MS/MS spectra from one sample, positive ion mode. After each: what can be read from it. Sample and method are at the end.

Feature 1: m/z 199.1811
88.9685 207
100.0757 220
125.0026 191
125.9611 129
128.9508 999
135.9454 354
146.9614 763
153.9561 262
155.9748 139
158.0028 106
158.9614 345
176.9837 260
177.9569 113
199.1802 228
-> Ion formula probably C11H23N2O+. This spectrum alone may not be enough to confirm it. Some main peaks are unassigned, so the spectrum may be mixed. Observed at 1.3 min.

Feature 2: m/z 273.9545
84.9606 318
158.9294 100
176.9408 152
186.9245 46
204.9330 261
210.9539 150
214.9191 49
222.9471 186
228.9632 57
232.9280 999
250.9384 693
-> Likely inorganic or metal-containing ion. Estimated probability 0.80. Observed at 1.3 min.

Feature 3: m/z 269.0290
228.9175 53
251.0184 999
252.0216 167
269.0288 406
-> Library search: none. Formula candidates: C11H9O8+ 0.83. Losses from the precursor: H2O to 251.0184. Observed at 1.4 min.

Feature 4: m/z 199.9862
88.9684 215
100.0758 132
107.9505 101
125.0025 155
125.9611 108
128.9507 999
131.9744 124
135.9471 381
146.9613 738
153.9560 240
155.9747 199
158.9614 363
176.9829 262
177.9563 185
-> Likely inorganic or metal-containing ion. Estimated probability 0.80. Observed at 1.3 min.

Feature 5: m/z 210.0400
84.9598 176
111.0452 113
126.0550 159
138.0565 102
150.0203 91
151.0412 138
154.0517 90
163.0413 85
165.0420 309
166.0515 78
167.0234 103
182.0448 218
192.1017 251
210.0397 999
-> The ion is C9H8NO5+. This scan alone may not settle the call. Observed at 1.4 min.

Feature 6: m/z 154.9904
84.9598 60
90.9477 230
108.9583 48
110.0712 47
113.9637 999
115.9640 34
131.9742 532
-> Likely inorganic or metal-containing ion. Estimated probability 0.80. Observed at 1.4 min.

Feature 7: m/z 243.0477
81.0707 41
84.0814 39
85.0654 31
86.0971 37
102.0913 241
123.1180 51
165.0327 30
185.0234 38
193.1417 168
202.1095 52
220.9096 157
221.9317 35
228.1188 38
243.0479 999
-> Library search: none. No confident formula. Low-mass fragments fit 85.0654 C5H9O+. Observed at 1.4 min.

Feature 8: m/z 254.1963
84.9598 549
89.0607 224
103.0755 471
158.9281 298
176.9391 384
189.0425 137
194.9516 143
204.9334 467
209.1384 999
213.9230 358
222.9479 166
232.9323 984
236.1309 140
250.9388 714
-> Ion formula probably C11H28NO5+. This scan alone may not settle the call. Some main peaks are unassigned, so the spectrum may be mixed. Observed at 1.3 min.

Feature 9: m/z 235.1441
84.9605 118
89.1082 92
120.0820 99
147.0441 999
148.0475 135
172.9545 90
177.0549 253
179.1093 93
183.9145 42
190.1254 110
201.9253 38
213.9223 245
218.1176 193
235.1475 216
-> [M+H]+ of C13H18N2O2, probably Coumaroyl putrescin, NCCCCNC(=O)C=Cc1ccc(O)cc1. This scan alone may not settle the call. Estimated probability 0.81. Observed at 1.4 min.
Candidates for C13H18N2O2 [M+H]+, with the chance of each: Coumaroyl putrescin, NCCCCNC(=O)C=Cc1ccc(O)cc1, p=81%; not listed, p=19%
Peaks: 218.1176 C13H16NO2+ (NH3 lost); 147.0441 C9H7O2+ coumaroyl acylium; 89.1082 C4H13N2+ (piece *NCCCCN)

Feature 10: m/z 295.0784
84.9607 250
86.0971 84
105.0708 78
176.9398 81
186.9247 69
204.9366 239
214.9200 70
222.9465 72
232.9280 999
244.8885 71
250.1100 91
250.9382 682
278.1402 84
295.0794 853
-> Likely inorganic or metal-containing ion. Estimated probability 0.80. Observed at 1.3 min.

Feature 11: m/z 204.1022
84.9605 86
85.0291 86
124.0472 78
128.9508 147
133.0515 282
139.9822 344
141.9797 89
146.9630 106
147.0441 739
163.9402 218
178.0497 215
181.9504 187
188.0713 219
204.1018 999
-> C12H14NO2+; most likely C12H13NO2 as [M+H]+. No structure assigned. Observed at 1.3 min.

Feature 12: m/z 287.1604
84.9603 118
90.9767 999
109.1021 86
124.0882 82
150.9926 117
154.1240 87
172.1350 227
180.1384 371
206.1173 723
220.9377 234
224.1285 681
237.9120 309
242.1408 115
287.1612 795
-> The ion is C13H23N2O5+. This scan alone may not settle the call. Observed at 1.3 min.

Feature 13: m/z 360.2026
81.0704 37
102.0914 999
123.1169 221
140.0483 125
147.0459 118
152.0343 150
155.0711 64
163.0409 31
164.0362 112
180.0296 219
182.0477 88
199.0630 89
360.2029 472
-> C17H30NO7+; most likely C17H29NO7 as [M+H]+. No structure assigned. This scan alone may not settle the call. Estimated probability 0.83. Observed at 1.4 min.
Candidates for C17H29NO7 [M+H]+, with the chance of each: CC1(C)CC(OC(=O)CC(CC(=O)O)C(=O)O)CC(C)(C)N1CCO (in silico), p=11%; not listed, p=89%
Peaks: 360.2029 C17H30NO7+ precursor; 180.0296 C8H6NO4+; 155.0711 C8H11O3+; 152.0343 C7H6NO3+; 123.1169 C9H15+; 102.0914 C5H12NO+

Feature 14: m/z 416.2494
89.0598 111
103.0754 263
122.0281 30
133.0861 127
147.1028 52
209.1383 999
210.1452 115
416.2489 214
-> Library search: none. Formula candidates: C17H38NO10+ 0.36. Low-mass fragments fit 103.0754 C5H11O2+, 89.0598 C4H9O2+. Observed at 1.3 min.

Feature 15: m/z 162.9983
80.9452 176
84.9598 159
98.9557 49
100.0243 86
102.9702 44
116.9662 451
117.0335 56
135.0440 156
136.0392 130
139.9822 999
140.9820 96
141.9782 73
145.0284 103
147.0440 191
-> Likely inorganic or metal-containing ion. Estimated probability 0.80. Observed at 1.3 min.

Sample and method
Organism: Zea mays
MS platform: Q-Exactive
Preparation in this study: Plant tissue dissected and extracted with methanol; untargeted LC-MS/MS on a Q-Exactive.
Study design: Corn tissue was incubated with Bacillus subtilis and compared with untreated control corn. Plant tissues were dissected and extracted with methanol for untargeted LC-MS/MS profiling, with samples arranged in multi-well plates.
Material: corn plant tissue
Extract: methanol
Treatment: untreated control
Study: Corn-Bacillus Interaction V
MassIVE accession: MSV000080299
